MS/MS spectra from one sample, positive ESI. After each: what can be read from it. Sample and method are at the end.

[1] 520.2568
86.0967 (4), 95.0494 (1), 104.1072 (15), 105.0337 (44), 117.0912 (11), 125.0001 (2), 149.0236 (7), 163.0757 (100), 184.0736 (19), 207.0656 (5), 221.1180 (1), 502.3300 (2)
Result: Ion C27H38NO9+, likely [M+NH4]+ of C27H34O9; structure open. Class: Benzene and substituted derivatives. Retention time: 338 s.
Annotated peaks: 207.0656: C11H11O4+; 184.0736: C9H12O4+•; 163.0757: C10H11O2+; 149.0236: C8H5O3+; 117.0912: C6H13O2+; 105.0337: C7H5O+

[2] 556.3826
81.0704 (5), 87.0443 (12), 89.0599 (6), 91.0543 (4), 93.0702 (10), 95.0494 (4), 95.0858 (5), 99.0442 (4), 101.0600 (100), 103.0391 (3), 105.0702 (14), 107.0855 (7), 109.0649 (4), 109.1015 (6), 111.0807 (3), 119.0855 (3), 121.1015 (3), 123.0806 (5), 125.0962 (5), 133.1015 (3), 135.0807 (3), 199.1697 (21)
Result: Ion formula probably C30H54NO8+. Another ion of the same compound would help confirm this. Retention time: 340 s.
Annotated peaks: 199.1697: C12H23O2+; 125.0962: C8H13O+; 123.0806: C8H11O+; 109.1015: C8H13+; 109.0649: C7H9O+; 107.0855: C8H11+; 105.0702: C8H9+; 101.0600: C5H9O2+; 99.0442: C5H7O2+; 95.0858: C7H11+; 93.0702: C7H9+; 87.0443: C4H7O2+; 81.0704: C6H9+

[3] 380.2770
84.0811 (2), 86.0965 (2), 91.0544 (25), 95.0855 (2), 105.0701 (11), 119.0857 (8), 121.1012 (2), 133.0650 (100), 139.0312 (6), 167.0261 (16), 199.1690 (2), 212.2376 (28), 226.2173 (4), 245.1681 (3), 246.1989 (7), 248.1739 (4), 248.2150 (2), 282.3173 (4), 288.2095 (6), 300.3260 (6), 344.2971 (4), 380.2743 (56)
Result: Fragments with one fitting formula: 119.0857 C9H11+, 105.0701 C8H9+, 91.0544 C7H7+. Retention time: 340 s.

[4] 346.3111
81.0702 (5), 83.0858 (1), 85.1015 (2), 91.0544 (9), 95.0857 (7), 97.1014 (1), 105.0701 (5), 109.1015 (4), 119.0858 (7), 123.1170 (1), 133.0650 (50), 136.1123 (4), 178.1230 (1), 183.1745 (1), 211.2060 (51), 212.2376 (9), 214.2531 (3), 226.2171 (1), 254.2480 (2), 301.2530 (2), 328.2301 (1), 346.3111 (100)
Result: Ion formula C23H40NO+; adduct and structure open. A better scan would help confirm this. Retention time: 344 s.
Annotated peaks: 346.3111: precursor; 254.2480: C16H32NO+ (loss of C7H8); 214.2531: C14H32N+ (loss of C9H8O); 212.2376: C14H30N+ (loss of C9H10O); 211.2060: C14H27O+ (loss of C9H13N); 136.1123: C9H14N+; 133.0650: C9H9O+; 119.0858: C9H11+; 109.1015: C8H13+; 105.0701: C8H9+; 95.0857: C7H11+; 91.0544: C7H7+; 81.0702: C6H9+

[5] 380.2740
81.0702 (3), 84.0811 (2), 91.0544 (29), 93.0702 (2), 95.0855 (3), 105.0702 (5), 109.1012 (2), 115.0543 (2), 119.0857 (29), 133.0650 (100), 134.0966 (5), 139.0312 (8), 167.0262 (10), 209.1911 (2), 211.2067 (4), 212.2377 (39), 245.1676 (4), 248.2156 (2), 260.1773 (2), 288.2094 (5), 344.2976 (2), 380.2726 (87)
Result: Fragments with one fitting formula: 134.0966 C9H12N+, 119.0857 C9H11+, 91.0544 C7H7+. Formula candidates: C21H38N3OS+, score 0.11. Retention time: 344 s.

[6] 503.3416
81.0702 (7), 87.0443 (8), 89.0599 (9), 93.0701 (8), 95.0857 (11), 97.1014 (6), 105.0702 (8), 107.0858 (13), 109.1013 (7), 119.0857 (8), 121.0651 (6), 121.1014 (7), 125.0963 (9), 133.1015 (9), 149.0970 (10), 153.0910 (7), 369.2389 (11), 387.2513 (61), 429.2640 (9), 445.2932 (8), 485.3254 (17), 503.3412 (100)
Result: Fragments with one fitting formula: 149.0970 C10H13O+, 133.1015 C10H13+, 125.0963 C8H13O+, 121.1014 C9H13+, 121.0651 C8H9O+, 119.0857 C9H11+, 109.1013 C8H13+, 107.0858 C8H11+, 105.0702 C8H9+, 97.1014 C7H13+, 95.0857 C7H11+, 93.0701 C7H9+, 89.0599 C4H9O2+, 87.0443 C4H7O2+, 81.0702 C6H9+. Retention time: 345 s.

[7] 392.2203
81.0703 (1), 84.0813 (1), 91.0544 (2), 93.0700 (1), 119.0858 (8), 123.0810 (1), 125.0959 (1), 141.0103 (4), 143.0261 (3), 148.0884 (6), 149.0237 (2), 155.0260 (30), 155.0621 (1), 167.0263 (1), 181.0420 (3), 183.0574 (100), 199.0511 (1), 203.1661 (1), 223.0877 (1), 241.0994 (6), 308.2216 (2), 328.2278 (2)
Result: Fragments with one fitting formula: 119.0858 C9H11+. Formula candidates: C18H35NO6P+, score 0.49. Retention time: 347 s.

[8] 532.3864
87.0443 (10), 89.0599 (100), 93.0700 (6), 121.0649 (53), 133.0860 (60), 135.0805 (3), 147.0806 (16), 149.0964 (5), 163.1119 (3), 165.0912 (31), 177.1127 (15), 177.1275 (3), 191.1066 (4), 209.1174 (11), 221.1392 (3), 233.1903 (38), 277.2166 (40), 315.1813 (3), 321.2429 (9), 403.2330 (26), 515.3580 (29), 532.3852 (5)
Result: [M+NH4]+ of C28H50O8, probably CC(C)(C)CC(C)(C)c1ccc(OCCOCCOCCOCCOCCOCCOCCO)cc1. Class: Benzene and substituted derivatives. Retention time: 361 s.
Annotated peaks: 532.3852: precursor; 515.3580: C28H51O8+ (loss of NH3); 403.2330: C20H35O8+ (piece *c1ccc(OCCOCCOCCOCCOCCOCCOCCO)cc1); 277.2166: C18H29O2+ (piece *CCOCCOc1ccc(C(C)(C)CC(C)(C)C)cc1); 233.1903: C16H25O+ (piece *CCOc1ccc(C(C)(C)CC(C)(C)C)cc1); 209.1174: C12H17O3+; 165.0912: C10H13O2+; 149.0964: C10H13O+; 147.0806: C10H11O+; 121.0649: C8H9O+; 93.0700: C7H9+; 87.0443: C4H7O2+
Possible structures for C28H50O8 [M+NH4]+ (probability): CC(C)(C)CC(C)(C)c1ccc(OCCOCCOCCOCCOCCOCCOCCO)cc1 0.74; not listed 0.26

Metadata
Species named by the depositors: Homo sapiens
Mass spectrometer: Q Exactive
Sample metadata: extract: ethanol; setting: house; material: surface swab
Project: Homechem LCMS data
